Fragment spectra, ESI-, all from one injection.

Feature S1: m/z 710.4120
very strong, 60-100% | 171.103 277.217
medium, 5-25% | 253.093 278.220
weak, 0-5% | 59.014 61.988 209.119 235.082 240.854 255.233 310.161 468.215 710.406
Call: Ranked ion formulas (unconfirmed): C37H60NO12- 0.86. If C37H60NO12-: fragments: 277.217 C18H29O2-, 255.233 C16H31O2-, 253.093 C9H17O8-, 235.082 C9H15O7-, 171.103 C9H15O3-, 59.014 C2H3O2-. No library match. CE 27.5.

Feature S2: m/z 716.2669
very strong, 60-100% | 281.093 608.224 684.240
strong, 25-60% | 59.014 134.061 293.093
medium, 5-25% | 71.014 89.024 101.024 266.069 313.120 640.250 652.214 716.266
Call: Neutral losses: CH4O to 684.240. Low-mass fragments fit 101.024 C4H5O3-, 89.024 C3H5O3-, 71.014 C3H3O2-, 59.014 C2H3O2-. Commonly read as 89.024 (lactate), though other structures fit. Ranked ion formulas (unconfirmed): C34H42N3O14- 0.13. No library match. CE 27.5.

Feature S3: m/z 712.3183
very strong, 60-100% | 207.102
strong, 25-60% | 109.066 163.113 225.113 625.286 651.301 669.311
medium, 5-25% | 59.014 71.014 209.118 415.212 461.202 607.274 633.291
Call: Neutral losses: HNCO to 669.311. Ranked ion formulas (unconfirmed): C34H50NO15- 0.80; C27H55NO18P- 0.18. If C34H50NO15-: main product ions: 669.311 C33H49O14-, 651.301 C33H47O13-, 633.291 C33H45O12-, 625.286 C31H45O13-, 461.202 C21H33O11-, 415.212 C24H31O6-, 225.113 C12H17O4-, 209.118 C12H17O3-, 207.102 C12H15O3-, 163.113 C11H15O-, 109.066 C7H9O-, 71.014 C3H3O2-, 59.014 C2H3O2-. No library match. CE 27.5.

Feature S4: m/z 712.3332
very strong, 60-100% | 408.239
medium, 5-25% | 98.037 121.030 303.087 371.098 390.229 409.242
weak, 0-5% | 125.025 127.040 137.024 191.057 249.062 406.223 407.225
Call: Ranked ion formulas (unconfirmed): C38H50NO12- 0.52. The first would be C38H51NO12 as [M-H]-. If C38H50NO12-: fragments: 408.239 C22H34NO6-, 390.229 C22H32NO5-, 371.098 C16H19O10-, 303.087 C16H15O6-, 121.030 C7H5O2-. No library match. CE 27.5.

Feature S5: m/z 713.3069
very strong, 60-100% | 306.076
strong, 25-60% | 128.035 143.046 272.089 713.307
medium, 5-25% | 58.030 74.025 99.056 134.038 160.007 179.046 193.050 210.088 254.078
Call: Low-mass fragments fit 143.046 C5H7N2O3-, 128.035 C5H6NO3-, 99.056 C4H7N2O-, 74.025 C2H4NO2-, 58.030 C2H4NO-. Commonly read as 74.025 (glycinate), though other structures fit. Formula: undetermined. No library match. CE 27.5.

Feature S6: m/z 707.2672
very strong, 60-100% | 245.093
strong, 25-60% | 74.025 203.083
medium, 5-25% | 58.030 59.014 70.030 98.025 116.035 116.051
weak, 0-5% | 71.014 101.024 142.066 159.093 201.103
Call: Low-mass fragments fit 116.051 C8H6N-, 116.035 C4H6NO3-, 98.025 C4H4NO2-, 74.025 C2H4NO2-, 70.030 C3H4NO-, 59.014 C2H3O2-, 58.030 C2H4NO-. Commonly read as 74.025 (glycinate), though other structures fit. Ranked ion formulas (unconfirmed): C33H43N2O15- 0.50. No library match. CE 27.5.

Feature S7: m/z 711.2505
very strong, 60-100% | 387.145 [C21H23O7-]
strong, 25-60% | 151.040 [C8H7O3-] 181.051 [C9H9O4-]
medium, 5-25% | 59.014 [C2H3O2-] 71.014 [C3H3O2-] 89.024 [C3H5O3-] 136.017 [C7H4O3-•] 151.004 166.027 [C8H6O4-•] 173.045 [C7H9O5-] 357.098 [C19H17O7-] 372.121 388.148
weak, 0-5% | 137.025
Call: [M-H]- of C33H44O17; a weak lead is COc1ccc(C2OCC3C(c4cc(OC)c(OC5OC(CO)C(O)C(O)C5O)c(OC)c4)OCC23)cc1OC1OC(CO)C(O)C(O)C1O or something close to it. Class: Lignan glycosides. CE 27.5.
Structure candidates for C33H44O17 [M-H]-, most likely first: Medioresinol Di-O-, COc1cc(C2OCC3C(c4cc(OC)c(OC5OC(CO)C(O)C(O)C5O)c(OC)c4)OCC23)ccc1OC1OC(CO)C(O)C(O)C1O: 0.07; COc1ccc(C2OCC3C(c4cc(OC)c(OC5OC(CO)C(O)C(O)C5O)c(OC)c4)OCC23)cc1OC1OC(CO)C(O)C(O)C1O: 0.06; COc1cc(C2OCC3C(c4cc(OC)c(OC5OC(CO)C(O)C(O)C5OC5OC(CO)C(O)C(O)C5O)c(OC)c4)OCC23)ccc1O (in silico): 0.03; none of these: 0.84

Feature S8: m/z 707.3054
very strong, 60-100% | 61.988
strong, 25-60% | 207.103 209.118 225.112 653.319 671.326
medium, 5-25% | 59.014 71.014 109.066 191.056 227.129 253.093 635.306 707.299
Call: Low-mass fragments fit 109.066 C7H9O-, 71.014 C3H3O2-, 59.014 C2H3O2-. Formula: undetermined. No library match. CE 27.5.

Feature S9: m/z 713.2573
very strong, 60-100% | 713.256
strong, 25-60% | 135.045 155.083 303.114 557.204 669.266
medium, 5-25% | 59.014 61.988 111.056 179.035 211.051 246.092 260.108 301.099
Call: Neutral losses: CO2 to 669.266. Low-mass fragments fit 155.083 C7H11N2O2-, 111.056 C5H7N2O-, 59.014 C2H3O2-. Ranked ion formulas (unconfirmed): C35H41N2O14- 0.12. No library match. CE 27.5.

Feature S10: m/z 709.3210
very strong, 60-100% | 209.118 [C12H17O3-]
strong, 25-60% | 227.129 [C12H19O4-] 709.320 [C33H54ClO14- (precursor)]
medium, 5-25% | 59.014 [C2H3O2-] 171.103 [C9H15O3-] 253.093 [C9H17O8-] 445.208 [C21H33O10-]
weak, 0-5% | 61.988 163.112 210.122 235.082 463.217 637.322 655.330
Call: Tentatively the lipid MGDG 24:4;O4 (C33H54O14, [M+Cl]-). CE 27.5.

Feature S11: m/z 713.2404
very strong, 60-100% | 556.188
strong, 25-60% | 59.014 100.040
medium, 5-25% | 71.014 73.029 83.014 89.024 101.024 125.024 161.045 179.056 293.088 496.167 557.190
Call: Ranked ion formulas (unconfirmed): C31H41N2O17- 0.61. The first would be C31H42N2O17 as [M-H]-. If C31H41N2O17-: assigned ions: 556.188 C21H34NO16-, 496.167 C19H30NO14-, 293.088 C11H17O9-, 179.056 C6H11O6-, 161.045 C6H9O5-, 125.024 C6H5O3-, 101.024 C4H5O3-, 100.040 C4H6NO2-, 89.024 C3H5O3-, 83.014 C4H3O2-, 73.029 C3H5O2-, 71.014 C3H3O2-, 59.014 C2H3O2-. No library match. CE 27.5.

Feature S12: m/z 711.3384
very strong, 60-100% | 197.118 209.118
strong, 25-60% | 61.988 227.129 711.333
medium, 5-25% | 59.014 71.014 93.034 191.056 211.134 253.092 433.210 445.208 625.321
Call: Low-mass fragments fit 93.034 C6H5O-, 71.014 C3H3O2-, 59.014 C2H3O2-. Formula: undetermined. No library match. CE 27.5.

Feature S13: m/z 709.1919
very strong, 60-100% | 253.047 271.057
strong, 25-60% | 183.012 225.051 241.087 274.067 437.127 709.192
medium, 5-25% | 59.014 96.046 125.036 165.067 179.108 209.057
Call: Low-mass fragments fit 125.036 C5H5N2O2-, 96.046 C5H6NO-, 59.014 C2H3O2-. Formula: undetermined. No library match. CE 27.5.

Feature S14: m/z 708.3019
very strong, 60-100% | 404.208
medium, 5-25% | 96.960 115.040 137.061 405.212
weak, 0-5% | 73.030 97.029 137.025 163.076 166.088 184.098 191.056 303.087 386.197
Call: Ranked ion formulas (unconfirmed): C38H46NO12- 0.54. The first would be C38H47NO12 as [M-H]-. If C38H46NO12-: main product ions: 404.208 C22H30NO6-, 184.098 C9H14NO3-, 137.061 C8H9O2-, 115.040 C5H7O3-. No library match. CE 27.5.

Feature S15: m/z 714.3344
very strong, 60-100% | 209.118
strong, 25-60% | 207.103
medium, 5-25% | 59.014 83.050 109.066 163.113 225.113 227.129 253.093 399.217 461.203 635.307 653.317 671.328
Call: Neutral losses: HNCO to 671.328. Ranked ion formulas (unconfirmed): C34H52NO15- 0.85. If C34H52NO15-: fragment formulas: 671.328 C33H51O14-, 653.317 C33H49O13-, 635.307 C33H47O12-, 461.203 C21H33O11-, 399.217 C24H31O5-, 253.093 C9H17O8-, 227.129 C12H19O4-, 225.113 C12H17O4-, 209.118 C12H17O3-, 207.103 C12H15O3-, 163.113 C11H15O-, 109.066 C7H9O-, 83.050 C5H7O-, 59.014 C2H3O2-. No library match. CE 27.5.

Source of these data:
Organism listed for the study: Stemona japonica
MS platform: Q Exactive
Dataset: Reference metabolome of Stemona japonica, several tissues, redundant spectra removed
